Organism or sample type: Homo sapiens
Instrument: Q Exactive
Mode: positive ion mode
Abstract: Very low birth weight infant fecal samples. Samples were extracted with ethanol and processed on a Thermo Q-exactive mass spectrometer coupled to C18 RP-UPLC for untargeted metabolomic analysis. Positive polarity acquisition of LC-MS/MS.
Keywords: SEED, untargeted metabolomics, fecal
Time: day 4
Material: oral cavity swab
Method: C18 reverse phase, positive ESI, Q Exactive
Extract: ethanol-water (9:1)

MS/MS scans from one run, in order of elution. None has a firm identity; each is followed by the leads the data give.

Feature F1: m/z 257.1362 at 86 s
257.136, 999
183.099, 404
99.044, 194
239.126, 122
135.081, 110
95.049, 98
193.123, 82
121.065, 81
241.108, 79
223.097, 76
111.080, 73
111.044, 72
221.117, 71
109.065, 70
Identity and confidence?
Precursor loses H2O to 239.126.

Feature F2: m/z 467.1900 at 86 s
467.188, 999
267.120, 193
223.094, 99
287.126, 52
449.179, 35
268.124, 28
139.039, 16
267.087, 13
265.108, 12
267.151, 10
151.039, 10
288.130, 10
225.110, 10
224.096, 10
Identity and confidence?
Precursor loses H2O to 449.179, C6H12O6 to 287.126. Peaks explained: 267.120 C12H20NaO5+, 223.094 C10H16NaO4+. Ion formula probably C21H32NaO10+. Confidence 0.73.

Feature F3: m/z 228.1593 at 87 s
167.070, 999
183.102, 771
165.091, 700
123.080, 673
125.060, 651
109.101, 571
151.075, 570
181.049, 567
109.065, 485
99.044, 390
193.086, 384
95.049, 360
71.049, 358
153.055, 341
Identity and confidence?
Precursor loses C2H7N to 183.102. C12H22NO3+; most likely C12H18O3 as [M+NH4]+. No structure assigned. Confidence 0.95.

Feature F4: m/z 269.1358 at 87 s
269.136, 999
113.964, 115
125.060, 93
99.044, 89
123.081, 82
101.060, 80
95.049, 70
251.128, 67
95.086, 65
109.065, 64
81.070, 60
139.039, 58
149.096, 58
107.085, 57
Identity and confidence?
Low-mass fragments fit 107.085 C8H11+, 95.086 C7H11+, 81.070 C6H9+.

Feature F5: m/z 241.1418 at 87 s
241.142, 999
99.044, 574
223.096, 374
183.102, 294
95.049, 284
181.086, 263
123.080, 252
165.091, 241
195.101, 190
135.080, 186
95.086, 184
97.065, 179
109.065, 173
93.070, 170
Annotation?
Precursor loses C2H6O to 195.101. Composition C13H21O4+; not identified further. A better scan would help confirm this. Confidence 0.91.
Candidates for C13H20O4 [M+H]+, with the chance of each: tridecane-2,5,8,11-tetrone, CCC(=O)CCC(=O)CCC(=O)CCC(C)=O (0.08); tridecane-2,5,8,12-tetrone, CC(=O)CCCC(=O)CCC(=O)CCC(C)=O (0.05); tridecane-2,5,9,12-tetrone, CC(=O)CCC(=O)CCCC(=O)CCC(C)=O (0.05); other (0.82)

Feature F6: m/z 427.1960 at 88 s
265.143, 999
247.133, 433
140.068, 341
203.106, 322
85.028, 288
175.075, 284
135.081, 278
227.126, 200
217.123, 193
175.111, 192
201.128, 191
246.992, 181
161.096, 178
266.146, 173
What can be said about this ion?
Precursor loses C6H10O5 to 265.143, C6H12O6 to 247.133. Ion formula probably C21H31O9+. This ion alone may not settle the call. Confidence 0.84.

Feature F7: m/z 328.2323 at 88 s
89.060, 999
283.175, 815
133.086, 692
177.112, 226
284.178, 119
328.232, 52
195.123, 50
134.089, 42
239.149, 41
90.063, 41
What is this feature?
Precursor loses C2H7N to 283.175. [M+NH4]+ of C14H30O7; best candidate, uncertain: CCOCCOCCOCCOCCOCCOCCO. Confidence 0.63.
Candidates for C14H30O7 [M+NH4]+, with the chance of each: CCOCCOCCOCCOCCOCCOCCO (0.63); other (0.37)

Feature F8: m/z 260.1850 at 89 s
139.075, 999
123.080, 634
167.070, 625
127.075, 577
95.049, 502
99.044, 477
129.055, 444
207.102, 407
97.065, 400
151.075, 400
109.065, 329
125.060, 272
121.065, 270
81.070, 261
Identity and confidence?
C13H26NO4+; most likely C13H22O4 as [M+NH4]+. No structure assigned. A better scan would help confirm this. Confidence 0.75.

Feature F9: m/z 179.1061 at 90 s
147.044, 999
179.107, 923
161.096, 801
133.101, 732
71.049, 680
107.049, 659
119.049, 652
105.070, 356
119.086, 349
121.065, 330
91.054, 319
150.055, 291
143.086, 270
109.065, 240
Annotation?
Precursor loses H2O to 161.096, 2 H2O to 143.086, C2H4O2 to 119.086. Composition C11H15O2+; not identified further. Confidence 1.00.

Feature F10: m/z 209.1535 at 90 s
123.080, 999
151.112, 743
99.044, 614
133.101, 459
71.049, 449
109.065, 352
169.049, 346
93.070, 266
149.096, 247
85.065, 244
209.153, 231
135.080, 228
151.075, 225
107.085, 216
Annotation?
Main product ions: 151.112 C10H15O+, 109.065 C7H9O+, 99.044 C5H7O2+, 71.049 C4H7O+. C13H21O2+; most likely C13H20O2 as [M+H]+. No structure assigned. Confidence 0.78.
Candidates for C13H20O2 [M+H]+, with the chance of each: CC(=O)C=CC12OC1(C)CCCC2(C)C (0.13); 3,5,5-trimethyl-4-(3-oxobutyl)cyclohex-2-en-1-one, CC(=O)CCC1C(C)=CC(=O)CC1(C)C (0.09); other (0.78)

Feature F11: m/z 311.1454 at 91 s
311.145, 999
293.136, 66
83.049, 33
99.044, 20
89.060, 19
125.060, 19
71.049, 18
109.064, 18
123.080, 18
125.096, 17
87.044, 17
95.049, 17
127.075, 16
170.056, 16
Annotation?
Precursor loses H2O to 293.136. Low-mass fragments fit 89.060 C4H9O2+, 87.044 C4H7O2+. Candidate ion formulas, none certain: C11H23N2O8+ 0.51. The first would be C11H22N2O8 as [M+H]+.

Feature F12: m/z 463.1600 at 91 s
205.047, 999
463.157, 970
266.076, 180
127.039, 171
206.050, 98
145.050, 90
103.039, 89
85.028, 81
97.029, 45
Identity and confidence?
Ion formula probably C21H28NaO10+. A better scan would help confirm this. Confidence 0.73.
Candidates for C21H28O10 [M+Na]+, with the chance of each: COc1cc(C(O)C(CO)Oc2c(OC)cc(C(O)C(O)CO)cc2OC)ccc1O (0.37); other (0.63)

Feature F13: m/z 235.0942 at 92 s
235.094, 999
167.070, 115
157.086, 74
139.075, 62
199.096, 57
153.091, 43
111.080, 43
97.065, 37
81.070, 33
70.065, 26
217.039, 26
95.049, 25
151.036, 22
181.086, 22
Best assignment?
Low-mass fragments fit 81.070 C6H9+, 70.065 C4H8N+.

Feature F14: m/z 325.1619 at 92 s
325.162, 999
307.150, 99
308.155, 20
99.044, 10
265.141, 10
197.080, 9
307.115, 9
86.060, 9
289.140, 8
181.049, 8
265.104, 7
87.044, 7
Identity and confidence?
Precursor loses H2O to 307.150. C15H26NaO6+; most likely C15H26O6 as [M+Na]+. No structure assigned. Confidence 0.78.

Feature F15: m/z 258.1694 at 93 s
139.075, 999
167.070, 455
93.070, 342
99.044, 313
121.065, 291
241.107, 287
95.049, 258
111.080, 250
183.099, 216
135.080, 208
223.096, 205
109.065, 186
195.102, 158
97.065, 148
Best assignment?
C13H24NO4+; most likely C13H20O4 as [M+NH4]+. No structure assigned. Confidence 0.86.
